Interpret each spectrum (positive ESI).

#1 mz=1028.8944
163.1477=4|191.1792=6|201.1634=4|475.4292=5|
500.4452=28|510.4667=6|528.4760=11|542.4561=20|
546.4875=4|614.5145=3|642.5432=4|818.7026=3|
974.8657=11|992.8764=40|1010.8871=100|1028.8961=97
Neutral losses: H2O to 1010.8871, 2 H2O to 992.8764, 3 H2O to 974.8657. It comes off at 1853 s.

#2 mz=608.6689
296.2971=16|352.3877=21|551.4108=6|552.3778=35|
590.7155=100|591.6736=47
Likely inorganic or metal-containing ion. Confidence 0.80. It comes off at 1853 s.

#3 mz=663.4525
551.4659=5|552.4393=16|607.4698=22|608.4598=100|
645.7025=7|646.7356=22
Composition C42H64O4P+; not identified further. A better scan would help confirm this. Much of the strong signal is not assigned to this ion. It comes off at 1860 s.

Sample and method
Source given for the study: soil microbial community
Acquired on: LTQ Orbitrap Velos Pro
Study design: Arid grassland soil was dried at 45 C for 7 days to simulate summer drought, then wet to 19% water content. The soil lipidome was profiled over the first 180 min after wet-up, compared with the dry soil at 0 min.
Run details: time: 180 min after wet-up; treatment: rewetting with water to 19% gravimetric water; method: LC-MS/MS positive mode, reversed-phase lipidomics; material: arid grassland soil
Data set: Influence of drought and wet-up on the soil lipidome (PNNL Soils SFA)
